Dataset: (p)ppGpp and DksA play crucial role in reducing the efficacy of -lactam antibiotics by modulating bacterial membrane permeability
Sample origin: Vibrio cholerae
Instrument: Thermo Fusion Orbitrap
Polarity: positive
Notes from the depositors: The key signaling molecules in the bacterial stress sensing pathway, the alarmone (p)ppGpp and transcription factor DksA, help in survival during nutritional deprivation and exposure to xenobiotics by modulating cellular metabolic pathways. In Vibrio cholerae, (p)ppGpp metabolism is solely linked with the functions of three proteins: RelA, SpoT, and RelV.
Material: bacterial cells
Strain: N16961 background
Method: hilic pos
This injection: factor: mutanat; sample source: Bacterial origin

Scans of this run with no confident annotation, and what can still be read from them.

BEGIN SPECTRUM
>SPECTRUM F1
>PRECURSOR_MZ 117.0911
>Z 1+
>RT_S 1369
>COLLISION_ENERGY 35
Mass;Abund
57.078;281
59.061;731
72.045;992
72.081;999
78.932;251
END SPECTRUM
Ion formula C6H13O2+; adduct and structure open. May be an in-source fragment. Much of the strong signal is not assigned to this ion.

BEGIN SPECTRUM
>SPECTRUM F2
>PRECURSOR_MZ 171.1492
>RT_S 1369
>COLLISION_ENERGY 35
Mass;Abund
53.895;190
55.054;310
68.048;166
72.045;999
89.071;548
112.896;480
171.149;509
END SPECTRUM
Tentatively 3-Cyclohexyl-1,1-dimethylurea, CN(C)C(=O)NC1CCCCC1 (C9H18N2O, [M+H]+).
Assigned peaks: 55.054 C4H7+ (loss of C5H12N2O) | 72.045 C3H6NO+ (loss of C6H13N) | 89.071 C3H9N2O+ (loss of C6H10) | 171.149 C9H19N2O+ (precursor)
Structure candidates for C9H18N2O [M+H]+, most likely first: 3-Cyclohexyl-1,1-dimethylurea, CN(C)C(=O)NC1CCCCC1, p=0.58 | N,N,4,4,6-pentamethyl-5,6-dihydro-1,3-oxazin-2-amine, CC1CC(C)(C)N=C(N(C)C)O1, p=0.05 | something else, p=0.37

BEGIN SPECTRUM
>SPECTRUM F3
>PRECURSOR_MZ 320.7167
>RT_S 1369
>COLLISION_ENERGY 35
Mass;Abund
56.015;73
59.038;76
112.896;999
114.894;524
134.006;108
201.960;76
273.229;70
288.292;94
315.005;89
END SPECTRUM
Likely inorganic or metal-containing ion. This scan alone may not settle the call.

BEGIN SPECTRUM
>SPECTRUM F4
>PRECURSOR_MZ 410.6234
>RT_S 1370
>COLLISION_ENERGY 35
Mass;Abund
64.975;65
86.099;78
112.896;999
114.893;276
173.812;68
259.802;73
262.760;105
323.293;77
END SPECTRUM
Likely inorganic or metal-containing ion. This scan alone may not settle the call.

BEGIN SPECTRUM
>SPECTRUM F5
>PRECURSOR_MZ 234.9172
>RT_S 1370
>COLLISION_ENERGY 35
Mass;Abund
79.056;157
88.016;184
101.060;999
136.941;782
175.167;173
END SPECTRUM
Losses from the precursor: H3PO4 to 136.941. The spectrum may be mixed.

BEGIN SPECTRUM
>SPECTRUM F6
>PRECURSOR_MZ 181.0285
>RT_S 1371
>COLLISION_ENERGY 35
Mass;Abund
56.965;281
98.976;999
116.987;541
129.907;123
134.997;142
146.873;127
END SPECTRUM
Likely inorganic or metal-containing ion.

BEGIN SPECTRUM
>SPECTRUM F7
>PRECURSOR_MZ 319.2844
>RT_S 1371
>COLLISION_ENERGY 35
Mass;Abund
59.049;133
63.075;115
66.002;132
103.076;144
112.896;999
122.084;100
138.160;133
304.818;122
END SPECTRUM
Not annotated.

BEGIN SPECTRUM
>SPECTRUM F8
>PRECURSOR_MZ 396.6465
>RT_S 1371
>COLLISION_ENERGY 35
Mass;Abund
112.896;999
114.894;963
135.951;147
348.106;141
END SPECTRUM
Likely inorganic or metal-containing ion.

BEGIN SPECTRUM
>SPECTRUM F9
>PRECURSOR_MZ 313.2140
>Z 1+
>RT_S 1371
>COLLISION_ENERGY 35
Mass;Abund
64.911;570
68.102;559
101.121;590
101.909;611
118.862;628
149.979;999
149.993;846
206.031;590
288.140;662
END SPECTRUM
Ion formula C16H34KO3+; adduct and structure open. This ion alone may not settle the call. Much of the strong signal is not assigned to this ion.

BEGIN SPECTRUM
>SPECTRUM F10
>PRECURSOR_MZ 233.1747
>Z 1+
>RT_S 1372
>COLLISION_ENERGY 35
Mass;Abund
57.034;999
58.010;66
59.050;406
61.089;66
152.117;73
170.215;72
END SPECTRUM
Best ion formula, uncertain: C12H25O4+.
Assigned peaks: 57.034 C3H5O+ (loss of C9H20O3) | 59.050 C3H7O+ (loss of C9H18O3)
Structure candidates, most likely first: 3-[3-(3-prop-2-enoxypropoxy)propoxy]propan-1-ol, C=CCOCCCOCCCOCCCO as [M+H]+, p=0.11 | Tetrapropylene glycol, CC(O)COC(C)COC(C)COC(C)CO as [M+H-H2O]+, p=0.05 | something else, p=0.84

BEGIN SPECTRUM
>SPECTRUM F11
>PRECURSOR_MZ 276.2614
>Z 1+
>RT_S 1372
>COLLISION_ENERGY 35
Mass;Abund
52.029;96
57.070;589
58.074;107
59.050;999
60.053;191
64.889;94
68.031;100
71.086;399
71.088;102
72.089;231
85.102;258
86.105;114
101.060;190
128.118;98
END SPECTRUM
C16H35O3+; most likely C16H34O3 as [M+H]+. No structure assigned. The selected precursor is its M+1 isotope peak.

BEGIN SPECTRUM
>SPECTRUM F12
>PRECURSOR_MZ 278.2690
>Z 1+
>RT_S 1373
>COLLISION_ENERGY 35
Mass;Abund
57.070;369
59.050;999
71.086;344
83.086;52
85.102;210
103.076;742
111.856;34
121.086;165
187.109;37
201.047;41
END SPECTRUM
Tentatively 1-[2-(2-methoxyethoxy)ethoxy]decane, CCCCCCCCCCOCCOCCOC or a related isomer (C15H32O3, [M+NH4]+). Class: Organooxygen compounds.
Assigned peaks: 57.070 C4H9+ | 59.050 C3H7O+ | 71.086 C5H11+ | 83.086 C6H11+ (loss of C9H25NO3) | 85.102 C6H13+ (loss of C9H23NO3) | 103.076 C5H11O2+ (loss of C10H25NO) | 121.086 C5H13O3+ (loss of C10H23N)
Structure candidates for C15H32O3 [M+NH4]+, most likely first: 1-[2-(2-methoxyethoxy)ethoxy]decane, CCCCCCCCCCOCCOCCOC, p=0.52 | 2-(1-decoxypropan-2-yloxy)ethanol, CCCCCCCCCCOCC(C)OCCO, p=0.04 | something else, p=0.44

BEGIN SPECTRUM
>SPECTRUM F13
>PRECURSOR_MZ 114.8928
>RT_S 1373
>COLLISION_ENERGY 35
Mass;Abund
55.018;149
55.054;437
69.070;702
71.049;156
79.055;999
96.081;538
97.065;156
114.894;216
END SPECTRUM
Not annotated.

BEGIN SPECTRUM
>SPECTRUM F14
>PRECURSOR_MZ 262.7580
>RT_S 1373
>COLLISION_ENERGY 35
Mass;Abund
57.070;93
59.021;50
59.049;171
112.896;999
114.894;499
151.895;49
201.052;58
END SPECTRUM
Not annotated. The spectrum may be mixed.

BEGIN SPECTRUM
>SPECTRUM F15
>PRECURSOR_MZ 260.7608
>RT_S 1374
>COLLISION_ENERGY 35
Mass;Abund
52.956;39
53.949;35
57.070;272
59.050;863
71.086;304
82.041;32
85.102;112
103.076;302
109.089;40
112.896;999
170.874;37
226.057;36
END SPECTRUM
Unassigned. The spectrum may be mixed.

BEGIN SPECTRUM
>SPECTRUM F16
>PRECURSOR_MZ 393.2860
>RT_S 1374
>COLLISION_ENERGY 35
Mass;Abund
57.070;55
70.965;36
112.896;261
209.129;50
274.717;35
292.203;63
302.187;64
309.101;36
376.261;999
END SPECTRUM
Tentatively CC(C)(C)C(=O)Nc1cc(NC(=O)C(C)(C)C)cc(NC(=O)C(C)(C)C)c1 or a related isomer (C21H33N3O3, [M+NH4]+). Class: Benzene and substituted derivatives.
Assigned peaks: 57.070 C4H9+ | 209.129 C11H17N2O2+ (loss of C10H20N2O) | 292.203 C16H26N3O2+ (loss of C5H11NO) | 376.261 C21H34N3O3+ (loss of NH3)
Structure candidates for C21H33N3O3 [M+NH4]+, most likely first: CC(C)(C)C(=O)Nc1cc(NC(=O)C(C)(C)C)cc(NC(=O)C(C)(C)C)c1, p=0.43 | something else, p=0.57

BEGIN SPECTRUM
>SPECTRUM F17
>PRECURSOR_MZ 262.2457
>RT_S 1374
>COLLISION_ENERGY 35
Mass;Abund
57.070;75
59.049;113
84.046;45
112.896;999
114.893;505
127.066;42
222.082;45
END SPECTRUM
Ion formula C15H33O3+; adduct and structure open. The selected precursor is its M+1 isotope peak. The spectrum may be mixed.

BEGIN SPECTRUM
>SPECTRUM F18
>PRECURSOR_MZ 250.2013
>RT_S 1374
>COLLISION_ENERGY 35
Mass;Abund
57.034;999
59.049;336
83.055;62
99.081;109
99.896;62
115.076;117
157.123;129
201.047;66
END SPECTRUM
Best ion formula, uncertain: C12H28NO4+.
Assigned peaks: 57.034 C3H5O+ (loss of C9H23NO3) | 59.049 C3H7O+ (loss of C9H21NO3) | 99.081 C6H11O+ (loss of C6H17NO3) | 115.076 C6H11O2+ (loss of C6H17NO2) | 157.123 C9H17O2+ (loss of C3H11NO2)
Structure candidates for C12H24O4 [M+NH4]+, most likely first: C=CCOCC(C)OCC(C)OCC(C)O, p=0.31 | 2-[2-(2-prop-2-enoxypropoxy)propoxy]propan-1-ol, C=CCOC(C)COC(C)COC(C)CO, p=0.05 | something else, p=0.64

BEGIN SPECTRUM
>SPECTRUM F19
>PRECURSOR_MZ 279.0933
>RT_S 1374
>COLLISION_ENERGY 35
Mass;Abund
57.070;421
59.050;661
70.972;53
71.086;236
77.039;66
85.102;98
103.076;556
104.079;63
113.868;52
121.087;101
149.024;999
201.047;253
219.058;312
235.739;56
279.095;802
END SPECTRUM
Best ion formula, uncertain: C18H16OP+. The spectrum may be mixed.
